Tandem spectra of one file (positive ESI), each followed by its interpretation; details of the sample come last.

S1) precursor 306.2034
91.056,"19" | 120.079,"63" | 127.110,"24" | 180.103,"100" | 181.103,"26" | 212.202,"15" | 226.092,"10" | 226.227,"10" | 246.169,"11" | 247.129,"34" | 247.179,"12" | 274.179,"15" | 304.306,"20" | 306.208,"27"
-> Ion formula probably C18H28NO3+. Retention 5.7 min.
Structure candidates for C18H27NO3 [M+H]+, most likely first: methyl 2-(octanoylamino)-3-phenylpropanoate, CCCCCCCC(=O)NC(Cc1ccccc1)C(=O)OC (in silico) (0.07); Phe-C9:0, CCCCCCCCC(=O)NC(Cc1ccccc1)C(=O)O (0.04); other (0.89)
Fragment ions: 91.056 C7H7+; 180.103 C10H14NO2+; 274.179 C17H24NO2+; 306.208 C18H28NO3+ (precursor)

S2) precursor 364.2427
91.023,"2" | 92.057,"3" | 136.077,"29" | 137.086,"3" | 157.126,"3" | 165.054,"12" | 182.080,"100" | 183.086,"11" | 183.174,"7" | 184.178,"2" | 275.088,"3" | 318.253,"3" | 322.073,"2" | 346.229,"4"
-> Likely N-Dodecanoyl-Tyrosine, CCCCCCCCCCCC(=O)NC(Cc1ccc(O)cc1)C(=O)O or a close isomer (C21H33NO4, [M+H]+). Class: Carboxylic acids and derivatives. Retention 5.7 min.
Structure candidates for C21H33NO4 [M+H]+, most likely first: N-Dodecanoyl-Tyrosine, CCCCCCCCCCCC(=O)NC(Cc1ccc(O)cc1)C(=O)O (0.79); other (0.21)
Fragment ions: 136.077 C8H10NO+; 165.054 C9H9O3+; 182.080 C9H12NO3+; 183.174 C12H23O+

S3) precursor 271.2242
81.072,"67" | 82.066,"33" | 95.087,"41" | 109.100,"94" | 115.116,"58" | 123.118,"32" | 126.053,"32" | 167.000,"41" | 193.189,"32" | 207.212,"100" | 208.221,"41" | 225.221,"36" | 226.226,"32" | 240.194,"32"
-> Ion formula probably C16H31O3+. Retention 5.7 min.

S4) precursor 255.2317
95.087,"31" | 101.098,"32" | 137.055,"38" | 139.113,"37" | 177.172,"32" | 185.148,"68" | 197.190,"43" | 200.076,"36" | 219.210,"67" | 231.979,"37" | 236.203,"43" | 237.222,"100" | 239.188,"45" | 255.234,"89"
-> Ion formula probably C16H31O2+. Retention 5.8 min.

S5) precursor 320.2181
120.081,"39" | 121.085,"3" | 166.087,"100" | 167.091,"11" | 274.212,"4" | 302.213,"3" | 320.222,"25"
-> Likely Phe-C10:0, CCCCCCCCCC(=O)NC(Cc1ccccc1)C(=O)O (C19H29NO3, [M+H]+). Class: Carboxylic acids and derivatives. Retention 5.8 min.
Structure candidates for C19H29NO3 [M+H]+, most likely first: Phe-C10:0, CCCCCCCCCC(=O)NC(Cc1ccccc1)C(=O)O (0.77); other (0.23)
Fragment ions: 120.081 C8H10N+ phenylalanine immonium; 166.087 C9H12NO2+ (*NC(Cc1ccccc1)C(=O)O); 320.222 C19H30NO3+ (precursor)

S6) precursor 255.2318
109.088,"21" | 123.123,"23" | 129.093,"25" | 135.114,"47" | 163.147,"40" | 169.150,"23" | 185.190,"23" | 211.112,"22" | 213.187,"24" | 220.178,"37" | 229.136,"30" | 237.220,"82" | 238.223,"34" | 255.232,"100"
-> Ion formula probably C16H31O2+. Some main peaks are unassigned, so the spectrum may be mixed. Retention 5.8 min.

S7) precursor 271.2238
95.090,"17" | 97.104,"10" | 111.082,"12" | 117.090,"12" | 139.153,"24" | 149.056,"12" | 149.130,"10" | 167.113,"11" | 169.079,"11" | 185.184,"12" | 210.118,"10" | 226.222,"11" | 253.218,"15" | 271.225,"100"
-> Ion formula probably C16H31O3+. A better scan would help confirm this. Retention 5.9 min.

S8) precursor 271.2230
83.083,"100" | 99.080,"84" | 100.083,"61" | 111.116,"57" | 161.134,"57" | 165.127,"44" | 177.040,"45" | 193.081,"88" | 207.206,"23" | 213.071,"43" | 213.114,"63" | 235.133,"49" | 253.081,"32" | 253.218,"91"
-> Ion formula probably C16H31O3+. A better scan would help confirm this. Retention 5.9 min.

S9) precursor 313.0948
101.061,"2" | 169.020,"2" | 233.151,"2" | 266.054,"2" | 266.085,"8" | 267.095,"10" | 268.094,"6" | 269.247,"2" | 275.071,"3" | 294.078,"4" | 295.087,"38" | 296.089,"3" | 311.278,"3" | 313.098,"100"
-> Likely formula C20H12N2O2 ([M+H]+, ion C20H13N2O2+). Retention 6.0 min.
Fragment ions: 267.095 C19H11N2+; 295.087 C20H11N2O+; 313.098 C20H13N2O2+ (precursor)

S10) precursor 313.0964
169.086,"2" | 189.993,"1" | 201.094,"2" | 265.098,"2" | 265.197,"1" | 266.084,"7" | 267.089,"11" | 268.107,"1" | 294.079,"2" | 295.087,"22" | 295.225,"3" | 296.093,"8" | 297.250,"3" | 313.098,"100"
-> Likely formula C20H12N2O2 ([M+H]+, ion C20H13N2O2+). A better scan would help confirm this. Retention 6.0 min.
Fragment ions: 295.087 C20H11N2O+; 313.098 C20H13N2O2+ (precursor)

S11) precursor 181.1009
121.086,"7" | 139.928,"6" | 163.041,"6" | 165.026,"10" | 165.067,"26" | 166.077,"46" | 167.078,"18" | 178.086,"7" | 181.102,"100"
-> Composition C14H13+; not identified further. A better scan would help confirm this. Retention 6.1 min.

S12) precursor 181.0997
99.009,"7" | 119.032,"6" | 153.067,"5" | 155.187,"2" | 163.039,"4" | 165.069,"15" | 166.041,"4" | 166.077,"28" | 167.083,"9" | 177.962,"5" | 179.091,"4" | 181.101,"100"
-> Composition C14H13+; not identified further. A better scan would help confirm this. Retention 6.1 min.

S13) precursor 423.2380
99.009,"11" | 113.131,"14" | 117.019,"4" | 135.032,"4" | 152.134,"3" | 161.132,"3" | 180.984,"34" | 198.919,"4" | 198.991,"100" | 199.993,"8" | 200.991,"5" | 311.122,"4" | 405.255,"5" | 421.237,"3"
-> Tentatively Docusate, CCCCC(CC)COC(=O)CC(C(=O)OCC(CC)CCCC)S(=O)(=O)O (C20H38O7S, [M+H]+). Class: Fatty Acyls. This ion alone may not settle the call. Retention 6.1 min.
Fragment ions: 99.009 C4H3O3+; 117.019 C4H5O4+; 198.991 C4H7O7S+

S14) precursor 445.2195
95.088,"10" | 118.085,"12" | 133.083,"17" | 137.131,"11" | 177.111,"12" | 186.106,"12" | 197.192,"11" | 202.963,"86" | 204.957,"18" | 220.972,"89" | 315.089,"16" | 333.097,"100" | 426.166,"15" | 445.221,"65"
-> Tentatively Docusate, CCCCC(CC)COC(=O)CC(C(=O)OCC(CC)CCCC)S(=O)(=O)O (C20H38O7S, [M+Na]+). Class: Fatty Acyls. Retention 6.1 min.
Structure candidates for C20H38O7S [M+Na]+, most likely first: Docusate, CCCCC(CC)COC(=O)CC(C(=O)OCC(CC)CCCC)S(=O)(=O)O (0.60); 1,4-dioctoxy-1,4-dioxobutane-2-sulfonic acid, CCCCCCCCOC(=O)CC(C(=O)OCCCCCCCC)S(=O)(=O)O (0.05); 1,4-di(octan-2-yloxy)-1,4-dioxobutane-2-sulfonic acid, CCCCCCC(C)OC(=O)CC(C(=O)OC(C)CCCCCC)S(=O)(=O)O (0.04); other (0.31)
Fragment ions: 177.111 C8H17O4+; 197.192 C13H25O+; 202.963 C4H4NaO6S+; 220.972 C4H6NaO7S+; 315.089 C12H20NaO6S+; 333.097 C12H22NaO7S+; 445.221 C20H38NaO7S+ (precursor)

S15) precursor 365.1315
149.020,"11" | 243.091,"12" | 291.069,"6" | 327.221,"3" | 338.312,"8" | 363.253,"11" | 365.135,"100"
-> Ion formula probably C20H22NaO5+. This ion alone may not settle the call. Retention 6.1 min.

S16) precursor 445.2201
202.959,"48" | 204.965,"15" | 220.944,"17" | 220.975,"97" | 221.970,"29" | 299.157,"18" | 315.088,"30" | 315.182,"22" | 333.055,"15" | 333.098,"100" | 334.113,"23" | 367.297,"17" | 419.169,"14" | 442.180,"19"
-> Tentatively Docusate, CCCCC(CC)COC(=O)CC(C(=O)OCC(CC)CCCC)S(=O)(=O)O (C20H38O7S, [M+Na]+). Retention 6.1 min.

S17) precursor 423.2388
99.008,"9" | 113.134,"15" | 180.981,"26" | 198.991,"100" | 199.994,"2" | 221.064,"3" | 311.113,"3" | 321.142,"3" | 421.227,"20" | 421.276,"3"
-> Tentatively Docusate, CCCCC(CC)COC(=O)CC(C(=O)OCC(CC)CCCC)S(=O)(=O)O (C20H38O7S, [M+H]+). Class: Fatty Acyls. Retention 6.1 min.
Structure candidates for C20H38O7S [M+H]+, most likely first: Docusate, CCCCC(CC)COC(=O)CC(C(=O)OCC(CC)CCCC)S(=O)(=O)O (0.62); CC(COC(=O)CC(C(=O)OCC(C)CC(C)(C)C)S(=O)(=O)O)CC(C)(C)C (0.04); CC(C)CCCC(C)OC(=O)CC(C(=O)OC(C)CCCC(C)C)S(=O)(=O)O (0.04); 1,4-dioctoxy-1,4-dioxobutane-2-sulfonic acid, CCCCCCCCOC(=O)CC(C(=O)OCCCCCCCC)S(=O)(=O)O (0.03); 1,4-di(octan-3-yloxy)-1,4-dioxobutane-2-sulfonic acid, CCCCCC(CC)OC(=O)CC(C(=O)OC(CC)CCCCC)S(=O)(=O)O (0.03); other (0.24)
Fragment ions: 99.008 C4H3O3+; 113.134 C8H17+; 180.981 C4H5O6S+; 198.991 C4H7O7S+

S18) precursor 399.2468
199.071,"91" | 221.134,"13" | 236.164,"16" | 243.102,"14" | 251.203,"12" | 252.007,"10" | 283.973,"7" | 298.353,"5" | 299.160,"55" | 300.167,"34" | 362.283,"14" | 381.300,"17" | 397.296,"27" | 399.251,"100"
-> Composition C18H40O7P+; not identified further. Retention 6.1 min.

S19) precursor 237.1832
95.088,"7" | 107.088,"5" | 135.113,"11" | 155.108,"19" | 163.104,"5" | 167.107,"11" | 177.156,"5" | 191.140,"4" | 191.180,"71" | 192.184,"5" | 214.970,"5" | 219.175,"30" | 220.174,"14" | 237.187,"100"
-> Likely formula C15H24O2 ([M+H]+, ion C15H25O2+). Retention 6.2 min.
Fragment ions: 155.108 C9H15O2+; 167.107 C10H15O2+; 191.180 C14H23+; 219.175 C15H23O+; 237.187 C15H25O2+ (precursor)

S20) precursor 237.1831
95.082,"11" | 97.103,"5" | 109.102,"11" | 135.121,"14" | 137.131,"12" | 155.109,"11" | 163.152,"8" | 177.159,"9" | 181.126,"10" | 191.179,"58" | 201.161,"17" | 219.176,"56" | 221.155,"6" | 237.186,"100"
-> Likely formula C15H24O2 ([M+H]+, ion C15H25O2+). Class: Prenol lipids. Retention 6.2 min.
Fragment ions: 97.103 C7H13+; 109.102 C8H13+; 137.131 C10H17+; 191.179 C14H23+; 219.176 C15H23O+; 221.155 C14H21O2+; 237.186 C15H25O2+ (precursor)

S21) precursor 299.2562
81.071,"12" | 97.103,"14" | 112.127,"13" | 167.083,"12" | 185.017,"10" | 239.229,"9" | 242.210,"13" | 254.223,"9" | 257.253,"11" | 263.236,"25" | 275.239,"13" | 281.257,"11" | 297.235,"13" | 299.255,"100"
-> Ion formula probably C18H35O3+. Retention 6.5 min.

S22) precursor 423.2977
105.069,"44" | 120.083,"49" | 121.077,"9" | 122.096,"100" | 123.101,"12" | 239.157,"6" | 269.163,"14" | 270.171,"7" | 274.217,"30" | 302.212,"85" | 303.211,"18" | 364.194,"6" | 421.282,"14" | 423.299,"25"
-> Likely formula C27H38N2O2 ([M+H]+, ion C27H39N2O2+). Retention 6.6 min.
Fragment ions: 105.069 C8H9+; 121.077 C7H9N2+; 122.096 C8H12N+; 239.157 C16H19N2+; 269.163 C17H21N2O+; 274.217 C18H28NO+; 302.212 C19H28NO2+; 303.211 C23H27+; 423.299 C27H39N2O2+ (precursor)

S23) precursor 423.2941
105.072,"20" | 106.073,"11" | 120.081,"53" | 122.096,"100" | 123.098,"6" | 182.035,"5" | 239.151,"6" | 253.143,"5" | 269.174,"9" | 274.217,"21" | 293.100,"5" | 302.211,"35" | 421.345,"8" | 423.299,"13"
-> Ion formula probably C27H39N2O2+. A better scan would help confirm this. Retention 6.6 min.
Fragment ions: 105.072 C8H9+; 120.081 C8H10N+; 122.096 C8H12N+; 274.217 C18H28NO+; 302.211 C19H28NO2+; 423.299 C27H39N2O2+ (precursor)

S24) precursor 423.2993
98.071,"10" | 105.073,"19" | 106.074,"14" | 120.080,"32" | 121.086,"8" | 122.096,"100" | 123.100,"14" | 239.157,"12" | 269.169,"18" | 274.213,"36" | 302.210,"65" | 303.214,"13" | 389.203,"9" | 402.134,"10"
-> Ion formula probably C27H39N2O2+. Retention 6.6 min.
Fragment ions: 120.080 C8H10N+; 122.096 C8H12N+; 239.157 C16H19N2+; 302.210 C19H28NO2+

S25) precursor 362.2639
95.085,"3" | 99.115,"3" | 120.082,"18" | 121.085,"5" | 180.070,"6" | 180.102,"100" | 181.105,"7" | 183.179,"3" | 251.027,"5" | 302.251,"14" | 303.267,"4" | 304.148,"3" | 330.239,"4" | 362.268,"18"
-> Tentatively methyl (2S)-2-(dodecanoylamino)-3-phenylpropanoate, CCCCCCCCCCCC(=O)NC(Cc1ccccc1)C(=O)OC or a related isomer (C22H35NO3, [M+H]+). Class: Carboxylic acids and derivatives. Retention 6.9 min.
Structure candidates for C22H35NO3 [M+H]+, most likely first: methyl (2S)-2-(dodecanoylamino)-3-phenylpropanoate, CCCCCCCCCCCC(=O)NC(Cc1ccccc1)C(=O)OC (0.53); other (0.47)
Fragment ions: 120.082 C8H10N+; 180.102 C10H14NO2+; 302.251 C20H32NO+; 303.267 C21H35O+; 362.268 C22H36NO3+ (precursor)

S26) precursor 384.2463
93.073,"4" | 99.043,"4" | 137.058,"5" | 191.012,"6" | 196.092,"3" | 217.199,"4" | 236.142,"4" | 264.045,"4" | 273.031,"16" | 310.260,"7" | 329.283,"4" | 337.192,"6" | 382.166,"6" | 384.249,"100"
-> Composition C22H35NNaO3+; not identified further. This ion alone may not settle the call. Retention 6.9 min.

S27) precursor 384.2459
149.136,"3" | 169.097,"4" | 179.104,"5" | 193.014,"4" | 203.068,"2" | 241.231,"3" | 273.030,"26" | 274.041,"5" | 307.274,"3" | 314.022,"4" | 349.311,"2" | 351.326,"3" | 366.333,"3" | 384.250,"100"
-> Composition C22H35NNaO3+; not identified further. This ion alone may not settle the call. Retention 6.9 min.

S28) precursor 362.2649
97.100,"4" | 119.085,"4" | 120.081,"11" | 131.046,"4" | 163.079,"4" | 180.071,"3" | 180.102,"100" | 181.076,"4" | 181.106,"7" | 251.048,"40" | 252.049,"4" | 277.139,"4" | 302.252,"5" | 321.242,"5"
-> Tentatively methyl (2S)-2-(dodecanoylamino)-3-phenylpropanoate, CCCCCCCCCCCC(=O)NC(Cc1ccccc1)C(=O)OC or a related isomer (C22H35NO3, [M+H]+). Class: Carboxylic acids and derivatives. Retention 6.9 min.
Structure candidates for C22H35NO3 [M+H]+, most likely first: methyl (2S)-2-(dodecanoylamino)-3-phenylpropanoate, CCCCCCCCCCCC(=O)NC(Cc1ccccc1)C(=O)OC (0.54); other (0.46)
Fragment ions: 97.100 C7H13+; 120.081 C8H10N+; 180.102 C10H14NO2+; 321.242 C20H33O3+

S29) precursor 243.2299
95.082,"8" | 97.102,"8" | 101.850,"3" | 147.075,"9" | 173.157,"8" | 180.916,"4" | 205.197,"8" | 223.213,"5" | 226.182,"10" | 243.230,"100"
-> Ion formula probably C15H31O2+. A better scan would help confirm this. Retention 7.1 min.

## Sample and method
Species: Staphylococcus aureus
MS platform: maXis
Study design: Mice with atopic dermatitis model samples grouped G1 to G4 were analysed by LC-MS, alongside cultures of Staphylococcus aureus SA113 extracted with different solvents. Blanks and a standard mix were run for quality control.
Preparation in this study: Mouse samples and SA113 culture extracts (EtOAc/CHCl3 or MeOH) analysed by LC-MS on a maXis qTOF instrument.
Strain: SA113
Extract: ethyl acetate/chloroform
Data set: Staphylococcus aureus SA113 - Mice atopic dermatitis experiments
